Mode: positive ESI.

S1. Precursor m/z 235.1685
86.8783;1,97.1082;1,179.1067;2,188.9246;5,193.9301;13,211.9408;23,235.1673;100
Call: The ion is C13H24NaO2+. Another ion of the same compound would help confirm this. RT = 59.1 min

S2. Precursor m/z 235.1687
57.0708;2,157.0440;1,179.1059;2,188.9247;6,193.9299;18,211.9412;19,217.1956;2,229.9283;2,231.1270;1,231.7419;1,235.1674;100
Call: The ion is C13H24NaO2+. Another ion of the same compound would help confirm this. RT = 59.1 min

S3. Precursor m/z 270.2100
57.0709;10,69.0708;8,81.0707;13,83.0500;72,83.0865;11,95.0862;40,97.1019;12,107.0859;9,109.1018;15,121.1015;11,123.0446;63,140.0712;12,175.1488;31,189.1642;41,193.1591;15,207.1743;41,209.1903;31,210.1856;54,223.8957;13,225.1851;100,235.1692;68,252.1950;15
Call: Ion formula probably C15H28NO3+. (p = 0.80). RT = 59.1 min.
Assigned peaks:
- 235.1692: C15H23O2+ (loss of H2O + NH3)
- 225.1851: C14H25O2+ (loss of CH3NO)
- 210.1856: C13H24NO+ (loss of C2H4O2)
- 209.1903: C14H25O+ (loss of CH3NO2)
- 207.1743: C14H23O+ (loss of CH5NO2)
- 193.1591: C13H21O+ (loss of C2H7NO2)
- 189.1642: C14H21+ (loss of CH7NO3)
- 175.1488: C13H19+ (loss of C2H9NO3)
- 140.0712: C7H10NO2+
- 123.0446: C7H7O2+
- 121.1015: C9H13+
- 109.1018: C8H13+
- 107.0859: C8H11+
- 97.1019: C7H13+
- 95.0862: C7H11+
- 83.0865: C6H11+
- 83.0500: C5H7O+
- 81.0707: C6H9+
- 69.0708: C5H9+
- 57.0709: C4H9+

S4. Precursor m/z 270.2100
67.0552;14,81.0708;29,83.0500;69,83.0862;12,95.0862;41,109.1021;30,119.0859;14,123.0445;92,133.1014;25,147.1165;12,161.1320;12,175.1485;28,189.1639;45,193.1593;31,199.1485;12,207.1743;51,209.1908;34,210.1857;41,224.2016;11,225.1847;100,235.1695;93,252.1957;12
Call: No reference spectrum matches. No formula scored well. Low-mass fragments fit 67.0552 C5H7+. RT = 59.1 min

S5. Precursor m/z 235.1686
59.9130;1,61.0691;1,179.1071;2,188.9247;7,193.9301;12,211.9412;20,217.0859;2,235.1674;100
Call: The ion is C13H24NaO2+. Another ion of the same compound would help confirm this. RT = 59.1 min

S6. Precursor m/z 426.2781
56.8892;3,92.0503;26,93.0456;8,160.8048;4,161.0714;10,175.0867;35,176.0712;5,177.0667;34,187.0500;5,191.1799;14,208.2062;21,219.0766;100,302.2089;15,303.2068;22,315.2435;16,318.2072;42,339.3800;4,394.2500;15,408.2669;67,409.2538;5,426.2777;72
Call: Ion formula probably C25H36N3O3+. Another ion of the same compound would help confirm this. (p = 0.87). RT = 59.0 min.
Assigned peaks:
- 426.2777: C25H36N3O3+ (precursor)
- 408.2669: C25H34N3O2+ (loss of H2O)
- 394.2500: C24H32N3O2+ (loss of CH4O)
- 318.2072: C19H28NO3+
- 315.2435: C20H31N2O+
- 303.2068: C18H27N2O2+
- 219.0766: C11H11N2O3+
- 208.2062: C14H26N+
- 191.1799: C14H23+
- 187.0500: C10H7N2O2+
- 177.0667: C9H9N2O2+
- 176.0712: C10H10NO2+
- 175.0867: C10H11N2O+
- 161.0714: C9H9N2O+
- 93.0456: C5H5N2+
- 92.0503: C6H6N+

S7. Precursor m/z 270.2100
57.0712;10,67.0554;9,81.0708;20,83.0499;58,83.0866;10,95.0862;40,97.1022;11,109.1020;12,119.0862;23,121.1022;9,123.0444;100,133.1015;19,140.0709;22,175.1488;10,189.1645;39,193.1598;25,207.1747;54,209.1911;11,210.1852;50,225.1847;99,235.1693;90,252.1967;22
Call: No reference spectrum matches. No formula scored well. RT = 59.0 min

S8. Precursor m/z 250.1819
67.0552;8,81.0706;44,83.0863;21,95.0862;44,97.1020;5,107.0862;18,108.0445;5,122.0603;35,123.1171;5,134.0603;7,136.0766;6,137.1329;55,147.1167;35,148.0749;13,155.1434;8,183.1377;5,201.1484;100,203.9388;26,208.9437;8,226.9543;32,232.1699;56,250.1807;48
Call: Likely formula C15H23NO2 ([M+H]+, ion C15H24NO2+). (p = 0.84). RT = 59.0 min.
Assigned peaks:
- 250.1807: C15H24NO2+ (precursor)
- 232.1699: C15H22NO+ (loss of H2O)
- 183.1377: C11H19O2+ (loss of C4H5N)
- 155.1434: C10H19O+ (loss of C5H5NO)
- 147.1167: C11H15+
- 137.1329: C10H17+
- 136.0766: C8H10NO+
- 134.0603: C8H8NO+
- 123.1171: C9H15+
- 122.0603: C7H8NO+
- 108.0445: C6H6NO+
- 107.0862: C8H11+
- 97.1020: C7H13+
- 95.0862: C7H11+
- 83.0863: C6H11+
- 81.0706: C6H9+
- 67.0552: C5H7+

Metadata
Organism or sample type: Streptomyces coelicolor
Acquired on: Diones UltiMate 3000
Preparation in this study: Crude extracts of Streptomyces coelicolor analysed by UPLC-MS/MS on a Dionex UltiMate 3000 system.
Study: Streptomyces data August 2019
Tags: Streptomyces
